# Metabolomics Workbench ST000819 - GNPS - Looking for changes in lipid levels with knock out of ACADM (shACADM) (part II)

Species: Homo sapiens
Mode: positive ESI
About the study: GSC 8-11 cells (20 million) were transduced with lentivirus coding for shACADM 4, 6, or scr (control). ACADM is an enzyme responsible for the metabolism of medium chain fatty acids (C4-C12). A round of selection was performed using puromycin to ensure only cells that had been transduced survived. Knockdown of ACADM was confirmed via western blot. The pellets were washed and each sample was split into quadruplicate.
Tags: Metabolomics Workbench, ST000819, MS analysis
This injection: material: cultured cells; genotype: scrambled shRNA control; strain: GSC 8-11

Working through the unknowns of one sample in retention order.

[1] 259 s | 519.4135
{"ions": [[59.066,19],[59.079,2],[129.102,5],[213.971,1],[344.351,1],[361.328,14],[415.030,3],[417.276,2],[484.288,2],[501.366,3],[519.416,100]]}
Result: Ion formula probably C31H55N2O4+. Another ion of the same compound would help confirm this.

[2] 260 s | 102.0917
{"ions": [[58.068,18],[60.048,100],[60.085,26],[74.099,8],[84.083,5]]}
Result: Ion formula probably C5H12NO+. Some main peaks are unassigned, so the spectrum may be mixed.

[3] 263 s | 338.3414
{"ions": [[57.074,15],[69.073,20],[71.088,11],[81.072,14],[83.087,23],[95.086,17,"C7H11+"],[97.102,22,"C7H13+"],[109.102,13,"C8H13+"],[111.116,14,"C8H15+"],[114.092,12,"C6H12NO+"],[121.101,22,"C9H13+"],[128.107,11,"C7H14NO+"],[135.117,30,"C10H15+"],[149.132,25,"C11H17+"],[163.147,15,"C12H19+"],[303.303,69,"C22H39+ loss of H2O + NH3"],[321.313,83,"C22H41O+ loss of NH3"],[338.340,100,"precursor"]]}
Result: A weak lead: FA 22:1 amide, C22H43NO, [M+H]+.

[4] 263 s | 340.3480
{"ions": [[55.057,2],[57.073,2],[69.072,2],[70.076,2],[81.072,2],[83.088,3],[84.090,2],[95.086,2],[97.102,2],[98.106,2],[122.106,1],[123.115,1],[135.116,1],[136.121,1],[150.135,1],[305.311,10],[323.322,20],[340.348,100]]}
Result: Ion formula probably C22H44NO+. What was isolated is the M+2 isotope of that ion.

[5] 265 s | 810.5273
{"ions": [[309.238,4],[311.258,77,"C19H35O3+"],[335.255,26],[337.274,70,"C21H37O3+"],[359.258,42,"C23H35O3+"],[361.273,25,"C23H37O3+"],[385.272,73],[387.290,7,"C25H39O3+"],[412.256,6],[472.225,7],[473.225,5],[621.469,5,"C37H65O7+"],[750.597,6],[750.623,6],[757.478,5,"C44H70O8P+ loss of 2 H2O + NH3"],[775.490,20,"C44H72O9P+ loss of H2O + NH3"],[793.497,78,"C44H74O10P+ loss of NH3"],[810.527,100,"precursor"]]}
Result: Ion formula probably C44H77NO10P+.

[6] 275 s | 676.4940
{"ions": [[184.073,27,"C5H15NO4P+"],[303.304,2,"C22H39+"],[304.307,2],[321.315,4,"C22H41O+"],[322.318,4],[338.341,36,"C22H44NO+"],[339.344,36],[676.488,100,"precursor"]]}
Result: The ion is C36H71NO8P+. Class: Glycerophospholipids.

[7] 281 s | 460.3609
{"ions": [[149.131,3],[159.064,35,"C7H11O4+"],[383.315,67,"C23H43O4+ loss of C2H7NO2"],[425.317,3],[460.361,100,"precursor"]]}
Result: Ion formula probably C25H50NO6+.

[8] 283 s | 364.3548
{"ions": [[57.076,5],[69.075,4],[81.071,5,"C6H9+"],[95.091,8],[109.103,6],[119.086,6,"C9H11+"],[121.103,3],[125.094,4],[212.197,4],[280.168,10],[281.153,6],[329.235,7],[329.256,13],[329.320,8,"C24H41+ loss of H2O + NH3"],[347.206,8],[347.295,4],[347.332,51,"C24H43O+ loss of NH3"],[364.355,100,"precursor"]]}
Result: Ion formula probably C24H46NO+. A better scan would help confirm this.

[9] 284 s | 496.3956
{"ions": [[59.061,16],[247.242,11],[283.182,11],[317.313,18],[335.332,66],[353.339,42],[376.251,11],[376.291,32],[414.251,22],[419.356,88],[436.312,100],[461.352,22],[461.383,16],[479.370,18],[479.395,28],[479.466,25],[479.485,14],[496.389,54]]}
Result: Losses from the precursor: NH3 to 479.370. Small ions: 59.061 C2H7N2+.

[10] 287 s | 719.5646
{"ions": [[184.074,33,"C5H15NO4P+"],[465.345,19,"C23H50N2O5P+"],[547.475,5],[604.514,4],[659.467,2],[701.555,8,"C39H78N2O6P+ loss of H2O"],[701.583,2],[719.567,100,"precursor"]]}
Result: Ion C39H80N2O7P+, likely [M+H]+ of C39H79N2O7P; structure open.

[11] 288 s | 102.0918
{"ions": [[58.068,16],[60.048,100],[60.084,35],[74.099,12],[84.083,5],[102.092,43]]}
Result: Ion formula probably C5H12NO+.

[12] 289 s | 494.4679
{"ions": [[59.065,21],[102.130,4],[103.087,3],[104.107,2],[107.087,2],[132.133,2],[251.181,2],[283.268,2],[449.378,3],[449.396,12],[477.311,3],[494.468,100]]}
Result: Small ions: 104.107 C5H14NO+, 103.087 C4H11N2O+.

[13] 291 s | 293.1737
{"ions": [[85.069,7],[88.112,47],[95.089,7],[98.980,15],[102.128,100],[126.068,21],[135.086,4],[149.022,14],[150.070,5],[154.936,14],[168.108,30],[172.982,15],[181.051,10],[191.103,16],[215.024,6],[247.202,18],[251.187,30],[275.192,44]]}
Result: Small ions: 102.128 C6H16N+, 88.112 C5H14N+.

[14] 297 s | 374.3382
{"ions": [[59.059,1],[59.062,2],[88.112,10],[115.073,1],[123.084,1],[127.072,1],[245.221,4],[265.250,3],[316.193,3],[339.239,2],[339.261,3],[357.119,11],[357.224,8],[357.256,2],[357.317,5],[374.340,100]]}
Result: Small ions: 88.112 C5H14N+, 59.059 C2H7N2+.

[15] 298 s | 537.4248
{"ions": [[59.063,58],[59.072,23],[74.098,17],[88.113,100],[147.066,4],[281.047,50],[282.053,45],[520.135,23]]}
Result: Ion formula probably C31H57N2O5+. Another ion of the same compound would help confirm this.

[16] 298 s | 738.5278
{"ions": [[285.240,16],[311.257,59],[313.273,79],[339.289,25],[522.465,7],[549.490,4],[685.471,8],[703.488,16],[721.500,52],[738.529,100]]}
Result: Losses from the precursor: NH3 to 721.500, H2O + NH3 to 703.488. Tentative formulas, best first: C38H77NO10P+ 0.52; C45H72NO7+ 0.44. Assuming C38H77NO10P+: fragment formulas: 721.500 C38H74O10P+, 703.488 C38H72O9P+, 549.490 C35H65O4+, 339.289 C21H39O3+, 313.273 C19H37O3+, 311.257 C19H35O3+, 285.240 C17H33O3+.

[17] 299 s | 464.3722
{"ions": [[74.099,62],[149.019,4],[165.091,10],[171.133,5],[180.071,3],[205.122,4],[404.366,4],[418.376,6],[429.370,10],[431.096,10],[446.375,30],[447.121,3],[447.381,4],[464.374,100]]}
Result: Ion formula probably C28H50NO4+. A better scan would help confirm this.

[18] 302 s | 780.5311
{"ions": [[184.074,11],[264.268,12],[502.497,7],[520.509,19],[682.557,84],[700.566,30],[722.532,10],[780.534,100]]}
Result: Losses from the precursor: HPO3 to 700.566, H3PO4 to 682.557.

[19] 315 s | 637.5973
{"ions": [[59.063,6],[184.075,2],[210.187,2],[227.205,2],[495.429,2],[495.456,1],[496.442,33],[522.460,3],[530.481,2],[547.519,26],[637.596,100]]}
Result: Tentative formulas, best first: C43H77N2O+ 0.16.

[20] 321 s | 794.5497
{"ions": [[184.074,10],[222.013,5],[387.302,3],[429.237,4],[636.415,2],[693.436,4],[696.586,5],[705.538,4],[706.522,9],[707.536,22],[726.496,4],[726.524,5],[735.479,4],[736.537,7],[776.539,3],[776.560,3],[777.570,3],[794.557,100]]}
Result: Losses from the precursor: H2O to 776.539, C3H9N to 735.479.

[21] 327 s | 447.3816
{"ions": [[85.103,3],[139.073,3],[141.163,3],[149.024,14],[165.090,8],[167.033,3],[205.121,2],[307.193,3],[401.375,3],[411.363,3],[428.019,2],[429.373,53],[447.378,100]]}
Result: Losses from the precursor: H2O to 429.373. Tentative formulas, best first: C29H51O3+ 0.95. Top candidate: [M+H]+ of C29H50O3. Assuming C29H51O3+: assigned ions: 429.373 C29H49O2+, 411.363 C29H47O+, 401.375 C28H49O+, 205.121 C13H17O2+, 165.090 C10H13O2+, 141.163 C10H21+.

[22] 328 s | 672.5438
{"ions": [[264.269,50,"C18H34N+"],[474.451,4,"C28H60NO4+"],[474.476,8],[492.479,48,"C32H62NO2+"],[510.490,5,"C32H64NO3+"],[654.529,100,"C38H72NO7+ loss of H2O"],[672.535,76,"precursor"]]}
Result: Probably HexCer 32:1;O2, C38H73NO8, as [M+H]+.

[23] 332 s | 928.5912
{"ions": [[651.534,100],[911.557,21,"C49H84O13P+ loss of NH3"],[928.591,27,"precursor"]]}
Result: A weak lead: PI 40:6, C49H83O13P, [M+NH4]+.

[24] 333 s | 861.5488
{"ions": [[601.516,100,"C39H69O4+"],[676.534,13],[730.535,24],[861.536,52]]}
Result: Ion C45H82O13P+, likely [M+H]+ of C45H81O13P; structure open. Class: Glycerophospholipids.

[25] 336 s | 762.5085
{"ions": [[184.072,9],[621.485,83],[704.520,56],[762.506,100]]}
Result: The ion is C43H73NO8P+.
